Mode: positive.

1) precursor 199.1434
over 50%: [109.076 [C6H9N2+ loss of C4H10O2]; 123.092 [C7H11N2+ loss of C3H8O2]; 152.131; 181.134 [C10H17N2O+ loss of H2O]]
15 to 50%: [138.078 [C7H10N2O+•]; 138.115; 151.087 [C8H11N2O+ loss of C2H8O]; 152.095 [C8H12N2O+•]; 153.139 [C9H17N2+ loss of CH2O2]]
up to 15%: [110.073; 124.096; 137.109; 151.119; 182.139]
Ion C10H19N2O2+, likely [M+H]+ of C10H18N2O2; structure open. Estimated probability 0.82. It comes off at 0.5 min.

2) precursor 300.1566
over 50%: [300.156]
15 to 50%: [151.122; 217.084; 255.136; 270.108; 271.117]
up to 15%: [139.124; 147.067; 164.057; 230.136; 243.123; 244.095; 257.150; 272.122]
Neutral losses: HNCO to 257.150, CH3NO to 255.136. It comes off at 3.1 min.

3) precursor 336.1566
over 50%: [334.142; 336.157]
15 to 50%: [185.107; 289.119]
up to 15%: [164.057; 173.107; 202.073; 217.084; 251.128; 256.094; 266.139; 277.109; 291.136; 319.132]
Best ion formula, uncertain: C17H18N7O+. It comes off at 3.4 min.

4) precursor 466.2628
over 50%: [105.070 [C8H9+]; 117.070 [C9H9+]; 119.085 [C9H11+]; 122.027 [C3H8NO2S+]; 129.070 [C10H9+]; 131.085 [C10H11+]; 133.099; 143.085 [C11H11+]; 145.100 [C11H13+]; 147.081; 147.117 [C11H15+]; 157.101 [C12H13+]; 171.116 [C13H15+]]
15 to 50%: [91.054 [C7H7+]]
Best ion formula, uncertain: C25H40NO5S+. Estimated probability 0.86. It comes off at 5.7 min.

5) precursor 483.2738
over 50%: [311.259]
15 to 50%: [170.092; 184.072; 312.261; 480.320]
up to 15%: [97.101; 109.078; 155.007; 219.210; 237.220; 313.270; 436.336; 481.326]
Fragments with one fitting formula: 170.092 C7H12N3O2+, 97.101 C7H13+. It comes off at 6.7 min.

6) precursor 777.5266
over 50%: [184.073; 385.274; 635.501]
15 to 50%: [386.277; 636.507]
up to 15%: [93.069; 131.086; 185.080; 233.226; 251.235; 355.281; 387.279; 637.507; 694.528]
Neutral losses: C2H8NO4P to 636.507. Fragments with one fitting formula: 131.086 C10H11+. It comes off at 10.6 min.

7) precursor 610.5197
over 50%: [264.269 [C18H34N+]]
15 to 50%: [282.278 [C18H36NO+]]
up to 15%: [252.268 [C17H34N+]; 253.277; 265.270; 592.510 [C40H66NO2+ loss of H2O]]
Likely the lipid Cer 40:7;O2 (C40H67NO3, [M+H]+). Estimated probability 0.81. It comes off at 10.7 min.

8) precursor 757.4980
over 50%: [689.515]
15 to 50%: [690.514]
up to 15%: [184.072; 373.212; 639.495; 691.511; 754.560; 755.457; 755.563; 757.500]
Best ion formula, uncertain: C39H75NaO10P+. Another ion of the same compound would help confirm this. It comes off at 11.6 min.

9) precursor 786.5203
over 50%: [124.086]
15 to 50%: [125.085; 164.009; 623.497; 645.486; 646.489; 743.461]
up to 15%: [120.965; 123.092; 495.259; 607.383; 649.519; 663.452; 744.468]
Fragments with one fitting formula: 124.086 C6H10N3+, 123.092 C7H11N2+. It comes off at 11.8 min.

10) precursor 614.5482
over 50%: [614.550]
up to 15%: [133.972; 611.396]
The ion is C38H73NNaO3+. Another ion of the same compound would help confirm this. It comes off at 12.1 min.

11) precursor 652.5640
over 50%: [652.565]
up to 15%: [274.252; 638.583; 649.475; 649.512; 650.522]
The ion is C41H75NNaO3+. Another ion of the same compound would help confirm this. It comes off at 12.2 min.

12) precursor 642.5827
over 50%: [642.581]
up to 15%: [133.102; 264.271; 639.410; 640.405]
The ion is C40H77NNaO3+. Another ion of the same compound would help confirm this. It comes off at 13.0 min.

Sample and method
Source given for the study: food metagenome
Instrument: maXis
Sample metadata: setting: solid material, frozen; extract: ethanol-water (19:1); material: Trout_raw; method: C18 reverse phase UHPLC, ESI positive, Bruker maXis impact HD
Title: GFOP - Food - Beverage - Data set 1
Repository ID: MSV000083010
